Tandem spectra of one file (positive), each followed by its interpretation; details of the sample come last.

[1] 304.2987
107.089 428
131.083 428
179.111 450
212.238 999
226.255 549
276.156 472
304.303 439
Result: Best ion formula, uncertain: C21H38N+. RT = 7.3 min

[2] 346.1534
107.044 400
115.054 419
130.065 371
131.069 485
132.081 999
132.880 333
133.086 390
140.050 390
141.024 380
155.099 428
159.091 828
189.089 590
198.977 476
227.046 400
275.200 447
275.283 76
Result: C21H20N3O2+; most likely C21H19N3O2 as [M+H]+. No structure assigned. This scan alone may not settle the call. Confidence 0.77. RT = 4.7 min.
Candidates for C21H19N3O2 [M+H]+, with the chance of each: CCNC(=O)c1cc2c([nH]c3ccccc32)c(-c2ccc(OC)cc2)n1, p=31%; not listed, p=69%
Peaks: m/z 115.054 C9H7+; m/z 130.065 C9H8N+; m/z 132.081 C9H10N+; m/z 140.050 C10H6N+; m/z 159.091 C10H11N2+

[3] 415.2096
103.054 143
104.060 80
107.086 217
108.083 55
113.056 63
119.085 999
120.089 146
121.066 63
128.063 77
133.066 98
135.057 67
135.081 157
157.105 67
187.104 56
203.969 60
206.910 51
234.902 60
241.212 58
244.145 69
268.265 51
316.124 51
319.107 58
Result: [M+Na]+ of C22H32O6; a weak lead is CC(=O)OCC(=CC(=O)O)CCC1C(C=O)=CC(O)C2C(C)(C)CCCC12C or something close to it. This scan alone may not settle the call. Confidence 0.54. RT = 5.4 min.
Candidates for C22H32O6 [M+Na]+, with the chance of each: CC(=O)OCC(=CC(=O)O)CCC1C(C=O)=CC(O)C2C(C)(C)CCCC12C, p=36%; not listed, p=64%
Peaks: m/z 107.086 C8H11+; m/z 113.056 C4H10NaO2+; m/z 121.066 C8H9O+; m/z 133.066 C9H9O+; m/z 135.081 C9H11O+

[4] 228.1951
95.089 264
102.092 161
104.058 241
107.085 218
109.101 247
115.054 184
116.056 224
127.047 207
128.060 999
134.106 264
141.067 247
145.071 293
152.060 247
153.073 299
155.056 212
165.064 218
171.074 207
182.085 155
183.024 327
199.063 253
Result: Best ion formula, uncertain: C13H26NO2+. This scan alone may not settle the call. Some main peaks are unassigned, so the spectrum may be mixed. RT = 4.8 min

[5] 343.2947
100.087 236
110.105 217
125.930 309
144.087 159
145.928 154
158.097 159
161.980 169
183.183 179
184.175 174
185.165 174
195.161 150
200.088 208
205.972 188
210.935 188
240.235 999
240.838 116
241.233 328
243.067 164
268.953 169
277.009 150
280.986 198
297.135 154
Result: Best ion formula, uncertain: C19H39N2O3+. Some main peaks are unassigned, so the spectrum may be mixed. RT = 4.9 min

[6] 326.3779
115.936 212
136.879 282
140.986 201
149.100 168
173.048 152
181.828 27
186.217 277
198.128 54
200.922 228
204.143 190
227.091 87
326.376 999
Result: Best ion formula, uncertain: C22H48N+. Some main peaks are unassigned, so the spectrum may be mixed. RT = 6.2 min

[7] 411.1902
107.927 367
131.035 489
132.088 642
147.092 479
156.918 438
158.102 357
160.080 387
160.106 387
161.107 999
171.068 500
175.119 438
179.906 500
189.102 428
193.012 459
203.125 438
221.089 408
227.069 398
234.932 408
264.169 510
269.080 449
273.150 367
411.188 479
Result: [M+H]+ of C23H26N2O5; a weak lead is CC1(C)CC(=O)c2c(O)cc(OCC(=O)N3CCN(c4ccccc4)CC3)cc2O1 or something close to it. This scan alone may not settle the call. Confidence 0.57. RT = 5.5 min.
Candidates for C23H26N2O5 [M+H]+, with the chance of each: CC1(C)CC(=O)c2c(O)cc(OCC(=O)N3CCN(c4ccccc4)CC3)cc2O1, p=35%; not listed, p=65%
Peaks: m/z 131.035 C5H7O4+; m/z 147.092 C9H11N2+; m/z 161.107 C10H13N2+; m/z 189.102 C11H13N2O+; m/z 193.012 C9H5O5+; m/z 269.080 C16H13O4+; m/z 273.150 C17H21O3+; m/z 411.188 precursor

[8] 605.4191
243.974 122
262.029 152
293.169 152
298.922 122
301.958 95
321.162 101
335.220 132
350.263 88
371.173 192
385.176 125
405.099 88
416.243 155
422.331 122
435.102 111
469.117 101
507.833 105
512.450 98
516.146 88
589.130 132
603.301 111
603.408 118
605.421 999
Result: Best ion formula, uncertain: C30H62NaO10+. Another ion of the same compound would help confirm this. RT = 6.5 min

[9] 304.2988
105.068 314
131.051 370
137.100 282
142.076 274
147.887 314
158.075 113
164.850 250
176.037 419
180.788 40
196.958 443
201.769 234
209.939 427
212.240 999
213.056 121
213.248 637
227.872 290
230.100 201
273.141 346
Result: Composition C21H38N+; not identified further. This scan alone may not settle the call. Some main peaks are unassigned, so the spectrum may be mixed. RT = 5.6 min

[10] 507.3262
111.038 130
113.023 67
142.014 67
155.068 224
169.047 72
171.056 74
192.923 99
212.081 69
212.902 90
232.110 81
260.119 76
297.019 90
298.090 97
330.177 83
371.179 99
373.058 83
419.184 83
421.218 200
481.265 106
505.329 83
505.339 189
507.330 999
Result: Best ion formula, uncertain: C29H47O7+. This scan alone may not settle the call. RT = 6.4 min

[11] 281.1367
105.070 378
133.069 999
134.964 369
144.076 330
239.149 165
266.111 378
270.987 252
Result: Best ion formula, uncertain: C15H21O5+. This scan alone may not settle the call. Some main peaks are unassigned, so the spectrum may be mixed. RT = 5.6 min

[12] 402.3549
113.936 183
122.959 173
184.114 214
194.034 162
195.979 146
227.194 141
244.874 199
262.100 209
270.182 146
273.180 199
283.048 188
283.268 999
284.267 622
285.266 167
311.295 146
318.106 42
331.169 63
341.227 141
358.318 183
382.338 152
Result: Best ion formula, uncertain: C23H48NO4+. This scan alone may not settle the call. Some main peaks are unassigned, so the spectrum may be mixed. RT = 5.9 min

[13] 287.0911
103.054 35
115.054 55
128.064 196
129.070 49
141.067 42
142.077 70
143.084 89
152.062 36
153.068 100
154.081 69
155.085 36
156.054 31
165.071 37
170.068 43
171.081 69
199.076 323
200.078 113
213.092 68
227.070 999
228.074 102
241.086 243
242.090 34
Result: [M+H]+ of C16H14O5; best candidate, uncertain: Cc1coc2cc3oc(=O)c(CCC(=O)O)c(C)c3cc12. Likely class: Coumarins and derivatives. Confidence 0.63. RT = 4.8 min.
Candidates for C16H14O5 [M+H]+, with the chance of each: Cc1coc2cc3oc(=O)c(CCC(=O)O)c(C)c3cc12, p=63%; not listed, p=37%
Peaks: m/z 115.054 C9H7+; m/z 143.084 C11H11+; m/z 171.081 C12H11O+; m/z 199.076 C13H11O2+; m/z 213.092 C14H13O2+; m/z 227.070 C14H11O3+; m/z 241.086 C15H13O3+

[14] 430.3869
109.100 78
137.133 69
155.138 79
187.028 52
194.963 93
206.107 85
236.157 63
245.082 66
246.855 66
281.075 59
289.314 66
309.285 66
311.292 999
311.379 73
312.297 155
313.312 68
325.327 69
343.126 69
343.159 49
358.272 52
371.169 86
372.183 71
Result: Best ion formula, uncertain: C25H52NO4+. This scan alone may not settle the call. RT = 6.3 min

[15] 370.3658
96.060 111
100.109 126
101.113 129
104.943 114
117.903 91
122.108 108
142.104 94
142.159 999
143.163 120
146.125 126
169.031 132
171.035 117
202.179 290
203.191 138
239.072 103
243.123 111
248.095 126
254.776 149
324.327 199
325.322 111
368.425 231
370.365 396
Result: Best ion formula, uncertain: C23H48NO2+. RT = 6.1 min

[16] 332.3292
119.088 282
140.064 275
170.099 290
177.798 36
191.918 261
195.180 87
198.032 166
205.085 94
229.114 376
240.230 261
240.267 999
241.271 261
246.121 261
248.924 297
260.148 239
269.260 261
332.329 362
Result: [M]+ of C23H42N; a weak lead is Benzyl-dimethyl-tetradecylammonium, CCCCCCCCCCCCCC[N+](C)(C)Cc1ccccc1 or something close to it. Some main peaks are unassigned, so the spectrum may be mixed. RT = 6.0 min

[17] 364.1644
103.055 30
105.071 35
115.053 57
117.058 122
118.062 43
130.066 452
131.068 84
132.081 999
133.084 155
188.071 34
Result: C21H22N3O3+; most likely C21H21N3O3 as [M+H]+. No structure assigned. Likely class: Carboxylic acids and derivatives. Confidence 0.84. RT = 3.7 min.
Candidates for C21H21N3O3 [M+H]+, with the chance of each: O=C(O)C(Cc1c[nH]c2ccccc12)NC(=O)C1Cc2ccccc2CN1, p=12%; not listed, p=88%
Peaks: m/z 115.053 C9H7+; m/z 130.066 C9H8N+; m/z 132.081 C9H10N+

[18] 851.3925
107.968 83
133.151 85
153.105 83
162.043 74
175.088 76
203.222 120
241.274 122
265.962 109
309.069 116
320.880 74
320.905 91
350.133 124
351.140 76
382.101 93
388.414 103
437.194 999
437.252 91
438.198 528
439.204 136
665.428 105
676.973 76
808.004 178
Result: Best ion formula, uncertain: C48H60NaO12+. This scan alone may not settle the call. Confidence 0.77. RT = 5.4 min

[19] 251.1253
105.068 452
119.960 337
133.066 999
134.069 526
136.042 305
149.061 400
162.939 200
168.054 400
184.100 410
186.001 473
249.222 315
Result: Best ion formula, uncertain: C14H19O4+. This scan alone may not settle the call. Some main peaks are unassigned, so the spectrum may be mixed. RT = 6.0 min

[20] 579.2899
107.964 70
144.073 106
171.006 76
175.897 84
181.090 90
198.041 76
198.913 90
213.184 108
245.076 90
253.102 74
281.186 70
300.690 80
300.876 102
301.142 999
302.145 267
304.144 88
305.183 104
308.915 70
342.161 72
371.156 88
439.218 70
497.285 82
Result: Best ion formula, uncertain: C32H44NaO8+. This scan alone may not settle the call. Confidence 0.88. RT = 6.3 min.
Peaks: m/z 213.184 C13H25O2+; m/z 281.186 C18H26NaO+; m/z 439.218 C26H31O6+

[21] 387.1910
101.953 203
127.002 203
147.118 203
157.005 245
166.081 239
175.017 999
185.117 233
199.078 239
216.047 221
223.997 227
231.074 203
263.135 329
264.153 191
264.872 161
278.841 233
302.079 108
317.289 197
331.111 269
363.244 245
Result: Best ion formula, uncertain: C21H27N2O5+. This scan alone may not settle the call. Some main peaks are unassigned, so the spectrum may be mixed. RT = 5.3 min

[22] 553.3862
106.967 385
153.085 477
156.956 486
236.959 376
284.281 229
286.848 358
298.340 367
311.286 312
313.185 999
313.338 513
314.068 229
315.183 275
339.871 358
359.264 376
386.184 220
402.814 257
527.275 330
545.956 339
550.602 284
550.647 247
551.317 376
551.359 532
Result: Best ion formula, uncertain: C33H54NaO5+. Another ion of the same compound would help confirm this. Some main peaks are unassigned, so the spectrum may be mixed. RT = 7.0 min

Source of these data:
Mass spectrometer: maXis
Preparation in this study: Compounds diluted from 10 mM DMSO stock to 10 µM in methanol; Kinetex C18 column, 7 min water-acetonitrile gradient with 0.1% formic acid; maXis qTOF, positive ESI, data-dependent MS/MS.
This injection: material: natural product library compound MLS000728598; run type: standard; method: Bruker maXis qTOF, positive ESI, C18 reversed phase LC-MS/MS
Data set: NIH Natural Products Library
